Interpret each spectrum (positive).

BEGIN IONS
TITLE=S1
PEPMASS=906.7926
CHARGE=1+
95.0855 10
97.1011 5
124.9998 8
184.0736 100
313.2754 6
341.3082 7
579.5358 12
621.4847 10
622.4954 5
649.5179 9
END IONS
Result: Small ions: 97.1011 C7H13+, 95.0855 C7H11+. Eluted at 4269 s.

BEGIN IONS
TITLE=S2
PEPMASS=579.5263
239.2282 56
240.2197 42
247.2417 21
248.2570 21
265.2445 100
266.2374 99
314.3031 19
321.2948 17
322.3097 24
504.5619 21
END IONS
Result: Ion formula probably C37H69O4+. What was isolated is the M+2 isotope of that ion. Eluted at 4274 s.

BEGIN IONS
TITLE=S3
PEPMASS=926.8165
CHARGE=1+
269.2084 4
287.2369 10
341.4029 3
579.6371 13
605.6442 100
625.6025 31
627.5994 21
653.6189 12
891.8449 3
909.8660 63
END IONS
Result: The ion is C59H108NO6+. A better scan would help confirm this. Eluted at 4275 s.

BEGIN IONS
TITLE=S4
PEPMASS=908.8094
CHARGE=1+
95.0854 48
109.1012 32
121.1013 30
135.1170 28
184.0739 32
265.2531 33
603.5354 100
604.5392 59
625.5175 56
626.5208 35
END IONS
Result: Small ions: 135.1170 C10H15+, 121.1013 C9H13+, 109.1012 C8H13+, 95.0854 C7H11+. Eluted at 4280 s.

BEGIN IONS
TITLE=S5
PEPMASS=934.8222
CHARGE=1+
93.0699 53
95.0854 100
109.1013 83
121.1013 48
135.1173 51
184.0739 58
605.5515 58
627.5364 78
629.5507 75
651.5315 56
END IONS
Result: Small ions: 135.1173 C10H15+, 121.1013 C9H13+, 109.1013 C8H13+, 95.0854 C7H11+, 93.0699 C7H9+. Eluted at 4289 s.

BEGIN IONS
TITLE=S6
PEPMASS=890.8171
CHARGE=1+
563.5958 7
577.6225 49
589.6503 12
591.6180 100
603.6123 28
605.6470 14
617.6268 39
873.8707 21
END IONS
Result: The ion is C56H108NO6+. A better scan would help confirm this. Eluted at 4292 s.

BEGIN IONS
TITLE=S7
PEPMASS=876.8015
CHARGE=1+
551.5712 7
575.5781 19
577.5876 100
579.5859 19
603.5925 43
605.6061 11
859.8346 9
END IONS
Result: The ion is C55H106NO6+. A better scan would help confirm this. Eluted at 4292 s.

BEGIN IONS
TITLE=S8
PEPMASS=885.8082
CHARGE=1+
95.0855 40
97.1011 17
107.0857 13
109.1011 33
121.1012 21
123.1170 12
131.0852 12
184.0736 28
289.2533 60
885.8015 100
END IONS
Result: Small ions: 131.0852 C10H11+, 123.1170 C9H15+, 121.1012 C9H13+, 109.1011 C8H13+, 107.0857 C8H11+, 97.1011 C7H13+, 95.0855 C7H11+. Eluted at 4294 s.

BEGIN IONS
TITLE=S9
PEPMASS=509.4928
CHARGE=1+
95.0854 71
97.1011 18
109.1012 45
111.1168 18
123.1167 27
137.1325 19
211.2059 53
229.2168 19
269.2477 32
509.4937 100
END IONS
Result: Ion formula probably C33H65O3+. A better scan would help confirm this. Eluted at 4303 s.
Peak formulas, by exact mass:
  95.0854 C7H11+
  97.1011 C7H13+
  109.1012 C8H13+
  111.1168 C8H15+
  123.1167 C9H15+
  137.1325 C10H17+
  211.2059 C14H27O+
  229.2168 C14H29O2+
  269.2477 C17H33O2+
  509.4937 C33H65O3+ (precursor)

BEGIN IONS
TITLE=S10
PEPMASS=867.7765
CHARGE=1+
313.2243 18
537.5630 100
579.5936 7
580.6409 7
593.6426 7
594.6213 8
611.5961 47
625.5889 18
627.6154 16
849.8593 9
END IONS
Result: Ion formula probably C57H103O5+. Eluted at 4304 s.
Peak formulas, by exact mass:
  537.5630 C36H73O2+
  611.5961 C39H79O4+

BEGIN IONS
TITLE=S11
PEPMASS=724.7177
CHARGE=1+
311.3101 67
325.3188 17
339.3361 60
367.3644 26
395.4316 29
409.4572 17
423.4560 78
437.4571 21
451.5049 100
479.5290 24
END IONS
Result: Ion formula probably C46H94NO4+. Some main peaks are unassigned, so the spectrum may be mixed. Eluted at 4307 s.

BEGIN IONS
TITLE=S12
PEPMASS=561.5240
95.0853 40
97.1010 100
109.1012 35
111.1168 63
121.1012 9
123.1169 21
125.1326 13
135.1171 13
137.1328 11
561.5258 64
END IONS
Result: Candidate ion formulas, none certain: C37H69O3+ 0.88. Assuming C37H69O3+: fragments: 137.1328 C10H17+, 135.1171 C10H15+, 125.1326 C9H17+, 123.1169 C9H15+, 121.1012 C9H13+, 111.1168 C8H15+, 109.1012 C8H13+, 97.1010 C7H13+, 95.0853 C7H11+. Eluted at 4307 s.

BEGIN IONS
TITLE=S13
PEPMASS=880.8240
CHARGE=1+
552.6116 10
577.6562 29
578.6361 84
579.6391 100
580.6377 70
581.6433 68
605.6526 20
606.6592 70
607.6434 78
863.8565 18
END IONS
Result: Ion formula probably C55H108NO6+. What was isolated is the M+2 isotope of that ion. Eluted at 4311 s.

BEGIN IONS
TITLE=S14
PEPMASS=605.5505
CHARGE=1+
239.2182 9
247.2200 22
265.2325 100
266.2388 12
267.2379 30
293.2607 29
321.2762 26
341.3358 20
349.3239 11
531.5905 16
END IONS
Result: The ion is C39H73O4+. A better scan would help confirm this. Eluted at 4311 s.

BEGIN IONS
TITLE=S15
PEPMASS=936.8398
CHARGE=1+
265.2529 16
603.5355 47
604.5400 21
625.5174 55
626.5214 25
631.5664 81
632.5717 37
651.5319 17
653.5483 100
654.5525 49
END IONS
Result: Ion formula probably C61H110NO5+. Eluted at 4318 s.

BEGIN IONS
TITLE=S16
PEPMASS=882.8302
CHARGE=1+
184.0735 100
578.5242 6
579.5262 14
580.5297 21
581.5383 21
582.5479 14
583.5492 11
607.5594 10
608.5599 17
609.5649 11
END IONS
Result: Unknown. Eluted at 4321 s.

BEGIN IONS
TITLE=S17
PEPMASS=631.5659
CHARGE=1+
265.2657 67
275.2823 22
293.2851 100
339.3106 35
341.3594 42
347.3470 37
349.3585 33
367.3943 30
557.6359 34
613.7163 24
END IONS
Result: Ion formula probably C41H75O4+. Eluted at 4324 s.

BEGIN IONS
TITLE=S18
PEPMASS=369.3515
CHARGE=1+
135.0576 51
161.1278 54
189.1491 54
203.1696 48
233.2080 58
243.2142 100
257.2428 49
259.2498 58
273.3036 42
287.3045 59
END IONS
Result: Ion formula probably C27H45+. A better scan would help confirm this. Some main peaks are unassigned, so the spectrum may be mixed. Eluted at 4325 s.

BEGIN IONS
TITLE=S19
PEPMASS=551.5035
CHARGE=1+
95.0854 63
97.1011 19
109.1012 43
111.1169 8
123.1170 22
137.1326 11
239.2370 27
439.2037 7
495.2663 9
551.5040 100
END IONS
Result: The ion is C35H67O4+. Eluted at 4333 s.
Peak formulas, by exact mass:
  95.0854 C7H11+
  97.1011 C7H13+
  109.1012 C8H13+
  111.1169 C8H15+
  123.1170 C9H15+
  137.1326 C10H17+
  239.2370 C16H31O+
  551.5040 C35H67O4+ (precursor)

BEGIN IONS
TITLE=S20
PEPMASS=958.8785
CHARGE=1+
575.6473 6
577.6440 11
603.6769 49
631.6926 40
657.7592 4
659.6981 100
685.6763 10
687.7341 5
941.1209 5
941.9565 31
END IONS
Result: Ion formula probably C61H116NO6+. A better scan would help confirm this. Eluted at 4347 s.

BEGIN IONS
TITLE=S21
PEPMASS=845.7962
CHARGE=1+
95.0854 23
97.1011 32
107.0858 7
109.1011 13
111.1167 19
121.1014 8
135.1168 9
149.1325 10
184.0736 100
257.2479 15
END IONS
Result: Small ions: 149.1325 C11H17+, 135.1168 C10H15+, 121.1014 C9H13+, 111.1167 C8H15+, 109.1011 C8H13+, 107.0858 C8H11+, 97.1011 C7H13+, 95.0854 C7H11+. Eluted at 4348 s.

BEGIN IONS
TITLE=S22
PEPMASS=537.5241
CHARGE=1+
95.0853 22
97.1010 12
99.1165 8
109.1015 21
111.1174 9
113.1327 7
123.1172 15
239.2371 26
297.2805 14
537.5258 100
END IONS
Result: Ion formula probably C35H69O3+. Eluted at 4351 s.
Peak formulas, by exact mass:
  95.0853 C7H11+
  97.1010 C7H13+
  99.1165 C7H15+
  109.1015 C8H13+
  111.1174 C8H15+
  113.1327 C8H17+
  123.1172 C9H15+
  239.2371 C16H31O+
  297.2805 C19H37O2+
  537.5258 C35H69O3+ (precursor)

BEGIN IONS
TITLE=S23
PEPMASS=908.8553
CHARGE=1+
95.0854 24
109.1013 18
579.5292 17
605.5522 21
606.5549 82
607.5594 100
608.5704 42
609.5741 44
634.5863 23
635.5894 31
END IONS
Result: The ion is C57H112NO6+. What was isolated is the M+2 isotope of that ion. Eluted at 4351 s.

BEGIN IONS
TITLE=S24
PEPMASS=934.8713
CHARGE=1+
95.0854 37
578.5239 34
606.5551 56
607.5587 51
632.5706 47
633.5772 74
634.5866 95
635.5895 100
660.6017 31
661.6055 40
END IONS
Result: The ion is C59H114NO6+. What was isolated is the M+2 isotope of that ion. Eluted at 4352 s.

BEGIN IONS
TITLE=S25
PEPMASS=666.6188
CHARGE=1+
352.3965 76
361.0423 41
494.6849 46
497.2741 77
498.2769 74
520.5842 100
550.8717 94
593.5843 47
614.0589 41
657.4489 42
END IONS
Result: The ion is C45H80NO2+. A better scan would help confirm this. Eluted at 4353 s.

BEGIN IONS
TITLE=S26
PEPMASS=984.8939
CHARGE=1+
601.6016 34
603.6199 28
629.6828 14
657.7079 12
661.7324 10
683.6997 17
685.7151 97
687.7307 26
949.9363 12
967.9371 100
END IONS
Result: Ion formula probably C63H118NO6+. Eluted at 4359 s.

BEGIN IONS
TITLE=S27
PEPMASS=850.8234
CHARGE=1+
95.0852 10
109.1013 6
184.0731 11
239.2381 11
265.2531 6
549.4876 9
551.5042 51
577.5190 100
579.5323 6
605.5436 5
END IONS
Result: Ion formula probably C54H108NO5+. A better scan would help confirm this. Some main peaks are unassigned, so the spectrum may be mixed. Eluted at 4361 s.

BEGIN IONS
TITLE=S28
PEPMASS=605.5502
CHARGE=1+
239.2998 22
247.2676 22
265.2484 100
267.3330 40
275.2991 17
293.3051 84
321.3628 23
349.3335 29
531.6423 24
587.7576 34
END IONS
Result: The ion is C39H73O4+. A better scan would help confirm this. Eluted at 4376 s.

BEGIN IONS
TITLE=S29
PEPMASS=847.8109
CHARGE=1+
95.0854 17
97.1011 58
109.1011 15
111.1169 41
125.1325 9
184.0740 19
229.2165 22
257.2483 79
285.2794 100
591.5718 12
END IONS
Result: Ion formula probably C55H107O5+. Eluted at 4381 s.
Peak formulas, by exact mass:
  95.0854 C7H11+
  97.1011 C7H13+
  109.1011 C8H13+
  111.1169 C8H15+
  125.1325 C9H17+
  184.0740 C9H12O4+•
  229.2165 C14H29O2+
  257.2483 C16H33O2+
  285.2794 C18H37O2+
  591.5718 C39H75O3+

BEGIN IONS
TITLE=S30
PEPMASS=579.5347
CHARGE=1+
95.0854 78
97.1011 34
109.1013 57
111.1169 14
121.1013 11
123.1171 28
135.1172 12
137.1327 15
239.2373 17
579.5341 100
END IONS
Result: Ion formula probably C37H71O4+. Eluted at 4383 s.
Peak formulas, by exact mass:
  95.0854 C7H11+
  97.1011 C7H13+
  109.1013 C8H13+
  111.1169 C8H15+
  121.1013 C9H13+
  123.1171 C9H15+
  135.1172 C10H15+
  137.1327 C10H17+
  239.2373 C16H31O+
  579.5341 C37H71O4+ (precursor)

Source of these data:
Species: Homo sapiens
MS platform: LTQ Orbitrap Velos
Treatment: MERS-CoV delta16 mutant infection
Time: 24 hours
Material: Calu-3 2B4 cells
Method: lipidomics, positive mode
Study: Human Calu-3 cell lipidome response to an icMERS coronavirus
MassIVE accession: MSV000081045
